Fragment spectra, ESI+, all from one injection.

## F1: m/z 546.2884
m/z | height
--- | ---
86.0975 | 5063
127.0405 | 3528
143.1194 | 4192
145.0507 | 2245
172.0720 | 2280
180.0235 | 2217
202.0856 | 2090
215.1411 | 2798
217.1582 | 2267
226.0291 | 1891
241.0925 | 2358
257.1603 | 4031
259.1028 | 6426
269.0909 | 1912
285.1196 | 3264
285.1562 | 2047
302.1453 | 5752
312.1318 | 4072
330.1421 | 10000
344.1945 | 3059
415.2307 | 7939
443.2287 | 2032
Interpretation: Small ions: 172.0720 C6H10N3O3+, 143.1194 C7H15N2O+, 127.0405 C6H7O3+, 86.0975 C5H12N+. RT 3.0 min.

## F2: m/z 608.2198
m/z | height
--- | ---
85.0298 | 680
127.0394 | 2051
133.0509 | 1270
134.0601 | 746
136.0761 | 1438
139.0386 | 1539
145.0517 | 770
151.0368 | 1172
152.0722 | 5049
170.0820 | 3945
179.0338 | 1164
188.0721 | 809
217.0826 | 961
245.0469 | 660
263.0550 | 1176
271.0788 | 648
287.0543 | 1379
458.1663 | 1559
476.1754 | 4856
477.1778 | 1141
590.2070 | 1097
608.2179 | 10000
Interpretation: Likely formula C25H37NO16 ([M+H]+, ion C25H38NO16+). (p = 0.72). RT 1.0 min.
Peak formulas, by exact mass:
- 127.0394: C6H7O3+
- 133.0509: C5H9O4+
- 134.0601: C8H8NO+
- 136.0761: C8H10NO+
- 139.0386: C7H7O3+
- 152.0722: C8H10NO2+
- 170.0820: C8H12NO3+
- 179.0338: C9H7O4+
- 188.0721: C11H10NO2+
- 245.0469: C13H9O5+
- 263.0550: C13H11O6+
- 458.1663: C20H28NO11+
- 590.2070: C25H36NO15+ (H2O lost)
- 608.2179: C25H38NO16+ (precursor)

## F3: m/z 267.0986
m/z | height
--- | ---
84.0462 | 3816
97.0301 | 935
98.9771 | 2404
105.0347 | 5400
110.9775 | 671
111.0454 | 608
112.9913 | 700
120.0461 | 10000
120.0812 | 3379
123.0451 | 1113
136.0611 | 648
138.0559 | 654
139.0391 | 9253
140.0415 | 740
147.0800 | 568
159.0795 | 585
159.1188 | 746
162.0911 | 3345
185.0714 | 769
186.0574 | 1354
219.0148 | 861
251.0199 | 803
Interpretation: Ion formula probably C12H15N2O5+. Likely class: Carboxylic acids and derivatives. (p = 0.68). RT 1.6 min.
Peak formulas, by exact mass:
- 105.0347: C7H5O+
- 111.0454: C6H7O2+
- 120.0812: C8H10N+
- 123.0451: C7H7O2+
- 136.0611: C4H10NO4+
- 138.0559: C7H8NO2+
- 139.0391: C7H7O3+
- 162.0911: C10H12NO+
- 185.0714: C11H9N2O+ (CH6O4 lost)

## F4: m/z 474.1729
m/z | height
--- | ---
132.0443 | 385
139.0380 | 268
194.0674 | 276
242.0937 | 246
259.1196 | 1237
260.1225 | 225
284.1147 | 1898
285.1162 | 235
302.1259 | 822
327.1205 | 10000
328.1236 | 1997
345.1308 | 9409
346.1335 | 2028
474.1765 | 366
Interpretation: [M+H]+ of C20H23N7O7, probably Folinic acid, Nc1nc(=O)c2c([nH]1)NCC(CNc1ccc(C(=O)NC(CCC(=O)O)C(=O)O)cc1)N2C=O. Likely class: Carboxylic acids and derivatives. (p = 0.75). RT 1.1 min.
Chance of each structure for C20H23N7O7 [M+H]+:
- Folinic acid, Nc1nc(=O)c2c([nH]1)NCC(CNc1ccc(C(=O)NC(CCC(=O)O)C(=O)O)cc1)N2C=O: 75%
- CN1C(=O)c2nc(N)nc(=O)n2CC1CNc1ccc(C(=O)NC(CCC(=O)O)C(=O)O)cc1: 5%
- 10-Formyltetrahydrofolate, Nc1nc2c(c(=O)[nH]1)NC(CN(C=O)c1ccc(C(=O)NC(CCC(=O)O)C(=O)O)cc1)CN2: 3%
- none of these: 17%
Peak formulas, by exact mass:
- 345.1308: C15H17N6O4+
- 474.1765: C20H24N7O7+ (precursor)

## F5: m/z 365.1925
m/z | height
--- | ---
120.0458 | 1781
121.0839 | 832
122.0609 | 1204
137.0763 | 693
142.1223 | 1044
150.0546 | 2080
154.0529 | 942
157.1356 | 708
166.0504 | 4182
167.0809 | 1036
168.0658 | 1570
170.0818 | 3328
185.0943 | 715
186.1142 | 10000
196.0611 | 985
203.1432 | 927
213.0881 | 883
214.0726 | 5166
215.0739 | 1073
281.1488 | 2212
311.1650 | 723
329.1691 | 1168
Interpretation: Small ions: 122.0609 C7H8NO+. RT 1.3 min.

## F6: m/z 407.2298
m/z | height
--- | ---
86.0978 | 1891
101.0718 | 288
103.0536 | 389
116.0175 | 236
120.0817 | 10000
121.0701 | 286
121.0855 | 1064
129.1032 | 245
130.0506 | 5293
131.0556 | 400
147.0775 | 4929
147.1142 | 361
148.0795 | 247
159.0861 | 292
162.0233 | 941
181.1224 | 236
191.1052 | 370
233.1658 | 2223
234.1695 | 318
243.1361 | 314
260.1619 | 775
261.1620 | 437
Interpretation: [M+H]+ of C20H30N4O5; a weak lead is Phe-Leu-Gln, CC(C)CC(NC(=O)C(N)Cc1ccccc1)C(=O)NC(CCC(N)=O)C(=O)O or something close to it. Likely class: Polypeptides. (p = 0.53). RT 2.8 min.
Chance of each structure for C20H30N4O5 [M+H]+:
- Phe-Leu-Gln, CC(C)CC(NC(=O)C(N)Cc1ccccc1)C(=O)NC(CCC(N)=O)C(=O)O: 41%
- Phe-Ile-Gln, CCC(C)C(NC(=O)C(N)Cc1ccccc1)C(=O)NC(CCC(N)=O)C(=O)O: 8%
- none of these: 51%
Peak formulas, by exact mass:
- 86.0978: C5H12N+
- 120.0817: C8H10N+
- 130.0506: C5H8NO3+
- 147.0775: C5H11N2O3+
- 233.1658: C14H21N2O+
- 260.1619: C11H22N3O4+
- 261.1620: C15H21N2O2+

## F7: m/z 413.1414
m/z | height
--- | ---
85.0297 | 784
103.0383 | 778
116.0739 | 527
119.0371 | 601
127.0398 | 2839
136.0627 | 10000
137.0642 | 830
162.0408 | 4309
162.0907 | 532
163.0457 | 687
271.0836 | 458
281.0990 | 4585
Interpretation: [M+H]+ of C15H20N6O8; best candidate, uncertain: N6-Threonylcarbamoyladenosine, CC(O)C(NC(=O)Nc1ncnc2c1ncn2C1OC(CO)C(O)C1O)C(=O)O. Likely class: Purine nucleosides. (p = 0.65). RT 2.6 min.
Chance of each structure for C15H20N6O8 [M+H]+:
- N6-Threonylcarbamoyladenosine, CC(O)C(NC(=O)Nc1ncnc2c1ncn2C1OC(CO)C(O)C1O)C(=O)O: 65%
- CC(O)C(NC(=O)Nc1ncnc2nc[nH]c12)C(=O)OC1OC(CO)C(O)C1O: 4%
- none of these: 31%
Peak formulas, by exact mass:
- 85.0297: C4H5O2+
- 127.0398: C6H7O3+
- 136.0627: C5H6N5+

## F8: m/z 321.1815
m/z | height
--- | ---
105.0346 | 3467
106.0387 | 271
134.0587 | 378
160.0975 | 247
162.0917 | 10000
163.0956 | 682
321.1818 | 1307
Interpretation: Formula candidates: C17H25N2O4+ 0.74. If C17H25N2O4+: fragment formulas: 162.0917 C10H12NO+, 105.0346 C7H5O+. RT 1.5 min.

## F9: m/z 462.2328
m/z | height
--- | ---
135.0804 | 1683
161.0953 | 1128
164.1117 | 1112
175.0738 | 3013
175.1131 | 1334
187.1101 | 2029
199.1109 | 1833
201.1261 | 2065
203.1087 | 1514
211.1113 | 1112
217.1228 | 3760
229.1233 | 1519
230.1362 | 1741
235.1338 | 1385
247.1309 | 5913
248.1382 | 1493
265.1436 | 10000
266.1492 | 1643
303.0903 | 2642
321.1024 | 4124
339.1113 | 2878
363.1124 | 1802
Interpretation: Likely formula C21H32O10 ([M+NH4]+, ion C21H36NO10+). RT 2.1 min.

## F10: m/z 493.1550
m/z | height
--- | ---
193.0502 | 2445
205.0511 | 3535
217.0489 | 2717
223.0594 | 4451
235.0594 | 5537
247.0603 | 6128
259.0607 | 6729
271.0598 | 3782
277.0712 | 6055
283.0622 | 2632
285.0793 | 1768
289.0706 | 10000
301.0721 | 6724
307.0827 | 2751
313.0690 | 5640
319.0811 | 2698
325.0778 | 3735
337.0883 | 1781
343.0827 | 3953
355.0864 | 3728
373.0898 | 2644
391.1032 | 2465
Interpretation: Likely formula C20H28O14 ([M+H]+, ion C20H29O14+). RT 2.0 min.

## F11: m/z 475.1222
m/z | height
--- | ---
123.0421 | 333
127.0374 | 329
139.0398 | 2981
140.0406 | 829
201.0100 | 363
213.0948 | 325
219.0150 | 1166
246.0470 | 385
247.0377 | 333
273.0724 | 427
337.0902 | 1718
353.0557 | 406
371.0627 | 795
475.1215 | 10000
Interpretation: Ion formula probably C21H24NaO11+. (p = 0.63). RT 1.5 min.
Chance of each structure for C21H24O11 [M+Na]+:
- CC1OC(OC2Cc3c(O)cc(O)cc3OC2c2cc(O)c(O)c(O)c2)C(O)C(O)C1O: 7%
- Catechin 3'-glucoside, OCC1OC(Oc2cc(C3Oc4cc(O)cc(O)c4CC3O)ccc2O)C(O)C(O)C1O: 7%
- Catechin 3-O-glucose, OCC1OC(OC2Cc3c(O)cc(O)cc3OC2c2ccc(O)c(O)c2)C(O)C(O)C1O: 4%
- OCC1OC(C2(c3ccc(O)c(O)c3)Oc3cc(O)cc(O)c3CC2O)C(O)C(O)C1O: 3%
- none of these: 79%
Peak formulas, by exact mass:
- 123.0421: C5H8NaO2+
- 127.0374: C4H8NaO3+
- 139.0398: C7H7O3+
- 219.0150: C7H7O8+
- 247.0377: C14H8NaO3+
- 337.0902: C14H18NaO8+
- 371.0627: C15H15O11+
- 475.1215: C21H24NaO11+ (precursor)

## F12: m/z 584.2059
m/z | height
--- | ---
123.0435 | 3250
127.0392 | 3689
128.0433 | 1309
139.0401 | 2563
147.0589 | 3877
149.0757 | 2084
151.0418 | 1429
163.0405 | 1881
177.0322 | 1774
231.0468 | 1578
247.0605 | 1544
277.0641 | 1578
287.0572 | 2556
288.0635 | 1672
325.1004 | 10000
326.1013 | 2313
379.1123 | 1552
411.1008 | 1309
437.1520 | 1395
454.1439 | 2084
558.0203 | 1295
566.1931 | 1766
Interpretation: Small ions: 139.0401 C7H7O3+. Formula candidates: C27H35N3NaO8S+ 0.10. RT 1.8 min.

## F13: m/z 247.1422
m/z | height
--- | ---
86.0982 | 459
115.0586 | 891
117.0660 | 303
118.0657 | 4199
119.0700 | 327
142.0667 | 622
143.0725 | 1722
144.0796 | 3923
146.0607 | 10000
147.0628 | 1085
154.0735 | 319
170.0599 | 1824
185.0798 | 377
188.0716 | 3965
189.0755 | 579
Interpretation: Unassigned. RT 1.7 min.

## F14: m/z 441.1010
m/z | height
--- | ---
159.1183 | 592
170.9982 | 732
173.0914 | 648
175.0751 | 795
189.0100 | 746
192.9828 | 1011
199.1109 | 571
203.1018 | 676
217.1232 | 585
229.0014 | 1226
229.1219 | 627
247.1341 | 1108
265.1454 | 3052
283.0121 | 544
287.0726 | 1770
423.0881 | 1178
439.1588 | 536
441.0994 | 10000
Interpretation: Composition C15H25N2O9S2+; not identified further. Likely class: Organooxygen compounds. A better scan would help confirm this. (p = 0.95). RT 1.9 min.
Peak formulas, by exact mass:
- 159.1183: C12H15+
- 170.9982: C6H5NO3S+•
- 175.0751: C11H11O2+
- 189.0100: C6H7NO4S+•
- 217.1232: C14H17O2+
- 229.0014: C5H9O8S+
- 229.1219: C15H17O2+
- 441.0994: C15H25N2O9S2+ (precursor)

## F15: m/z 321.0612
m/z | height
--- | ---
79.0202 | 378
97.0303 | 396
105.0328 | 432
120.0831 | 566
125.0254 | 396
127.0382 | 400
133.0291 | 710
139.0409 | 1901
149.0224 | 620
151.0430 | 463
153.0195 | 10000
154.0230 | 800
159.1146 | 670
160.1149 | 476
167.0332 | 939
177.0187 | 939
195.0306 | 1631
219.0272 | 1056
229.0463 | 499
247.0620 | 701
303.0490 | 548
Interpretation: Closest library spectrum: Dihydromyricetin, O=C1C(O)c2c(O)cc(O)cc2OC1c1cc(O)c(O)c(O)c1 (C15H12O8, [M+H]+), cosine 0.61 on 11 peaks; too weak to name it. RT 2.6 min.

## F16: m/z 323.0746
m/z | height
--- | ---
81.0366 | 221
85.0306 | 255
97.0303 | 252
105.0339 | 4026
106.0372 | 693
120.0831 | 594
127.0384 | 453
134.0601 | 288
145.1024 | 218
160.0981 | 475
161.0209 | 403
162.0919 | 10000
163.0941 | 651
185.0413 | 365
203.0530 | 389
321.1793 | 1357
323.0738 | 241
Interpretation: Ion formula probably C13H16NaO8+. This ion alone may not settle the call. Much of the strong signal is not assigned to this ion. RT 1.4 min.

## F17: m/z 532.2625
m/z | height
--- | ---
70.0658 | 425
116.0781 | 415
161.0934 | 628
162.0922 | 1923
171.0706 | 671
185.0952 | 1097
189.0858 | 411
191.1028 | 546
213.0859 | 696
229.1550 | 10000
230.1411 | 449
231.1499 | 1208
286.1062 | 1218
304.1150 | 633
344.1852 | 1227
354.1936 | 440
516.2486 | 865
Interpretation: Ion formula probably C22H38N5O10+. (p = 0.62). RT 3.0 min.
Peak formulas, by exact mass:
- 70.0658: C4H8N+
- 161.0934: C6H13N2O3+
- 162.0922: C10H12NO+
- 185.0952: C11H11N3+•
- 191.1028: C7H15N2O4+
- 229.1550: C11H21N2O3+
- 230.1411: C12H16N5+
- 231.1499: C14H19N2O+
- 304.1150: C11H18N3O7+

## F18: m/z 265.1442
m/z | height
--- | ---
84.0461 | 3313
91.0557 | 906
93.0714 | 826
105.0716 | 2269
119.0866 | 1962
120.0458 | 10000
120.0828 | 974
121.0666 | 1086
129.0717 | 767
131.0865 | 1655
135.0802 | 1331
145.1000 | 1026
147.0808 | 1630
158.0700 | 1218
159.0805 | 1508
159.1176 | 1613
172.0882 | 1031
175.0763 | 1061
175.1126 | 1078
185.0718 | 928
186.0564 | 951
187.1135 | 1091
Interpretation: Likely formula C15H20O4 ([M+H]+, ion C15H21O4+). Much of the strong signal is not assigned to this ion. RT 1.8 min.

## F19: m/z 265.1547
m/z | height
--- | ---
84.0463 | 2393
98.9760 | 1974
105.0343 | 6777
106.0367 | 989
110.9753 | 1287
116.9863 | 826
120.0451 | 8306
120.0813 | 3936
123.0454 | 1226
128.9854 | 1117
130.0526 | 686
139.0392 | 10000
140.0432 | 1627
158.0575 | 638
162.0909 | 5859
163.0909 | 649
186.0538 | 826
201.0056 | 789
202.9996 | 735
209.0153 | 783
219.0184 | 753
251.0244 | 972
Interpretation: Ion formula probably C14H21N2O3+. (p = 0.59). RT 1.5 min.
Peak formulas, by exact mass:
- 105.0343: C7H5O+
- 120.0451: C7H6NO+
- 120.0813: C8H10N+
- 123.0454: C7H7O2+
- 139.0392: C7H7O3+

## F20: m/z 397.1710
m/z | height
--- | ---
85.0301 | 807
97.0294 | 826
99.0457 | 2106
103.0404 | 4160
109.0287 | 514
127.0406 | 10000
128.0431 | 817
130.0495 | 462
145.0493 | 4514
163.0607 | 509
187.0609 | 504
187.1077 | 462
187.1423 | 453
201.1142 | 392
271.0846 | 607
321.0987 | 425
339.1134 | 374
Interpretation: Composition C16H29O11+; not identified further. This ion alone may not settle the call. Much of the strong signal is not assigned to this ion. RT 2.1 min.

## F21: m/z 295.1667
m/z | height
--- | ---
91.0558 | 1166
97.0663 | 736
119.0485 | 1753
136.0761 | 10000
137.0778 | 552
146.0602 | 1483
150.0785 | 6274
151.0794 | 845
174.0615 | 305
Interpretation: Likely formula C15H22N2O4 ([M+H]+, ion C15H23N2O4+). Likely class: Carboxylic acids and derivatives. (p = 0.96). RT 2.2 min.
Chance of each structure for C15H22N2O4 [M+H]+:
- H-Tyr-Ile-OH, CCC(C)C(NC(=O)C(N)Cc1ccc(O)cc1)C(=O)O: 23%
- H-Tyr-Leu-OH, CC(C)CC(NC(=O)C(N)Cc1ccc(O)cc1)C(=O)O: 12%
- none of these: 65%
Peak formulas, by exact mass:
- 136.0761: C8H10NO+
- 146.0602: C9H8NO+
- 150.0785: C8H10N2O+•

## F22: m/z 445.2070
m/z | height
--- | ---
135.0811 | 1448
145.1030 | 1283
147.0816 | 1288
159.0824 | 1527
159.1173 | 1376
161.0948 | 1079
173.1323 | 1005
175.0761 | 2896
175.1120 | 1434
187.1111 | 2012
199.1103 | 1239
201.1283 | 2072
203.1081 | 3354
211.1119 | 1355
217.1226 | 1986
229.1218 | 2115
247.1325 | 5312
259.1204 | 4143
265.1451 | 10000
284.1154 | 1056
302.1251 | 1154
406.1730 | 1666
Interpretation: [M+H]+ of C21H32O10; probably dihydrophaseic acid 4-O-glucoside, CC(C=CC1(O)C2(C)COC1(C)CC(OC1OC(CO)C(O)C(O)C1O)C2)=CC(=O)O or a near isomer. (p = 0.81). RT 2.1 min.
Chance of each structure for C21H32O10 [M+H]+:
- dihydrophaseic acid 4-O-glucoside, CC(C=CC1(O)C2(C)COC1(C)CC(OC1OC(CO)C(O)C(O)C1O)C2)=CC(=O)O: 81%
- none of these: 19%
Peak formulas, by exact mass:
- 135.0811: C9H11O+
- 147.0816: C10H11O+
- 159.1173: C12H15+
- 173.1323: C13H17+
- 175.0761: C11H11O2+
- 175.1120: C12H15O+
- 201.1283: C14H17O+
- 203.1081: C13H15O2+
- 211.1119: C15H15O+
- 217.1226: C14H17O2+
- 247.1325: C15H19O3+
- 265.1451: C15H21O4+

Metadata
Source given for the study: food metagenome
Mass spectrometer: maXis
Sample metadata: food category: food_source_plant; extract: ethanol-water (19:1); setting: solid material, frozen; material: Mung_beans_NS_as_to_fat_added_in_cooking; method: C18 reverse phase UHPLC, ESI positive, Bruker maXis impact HD
Project: GFOP - Food - Beverage - Data set 1
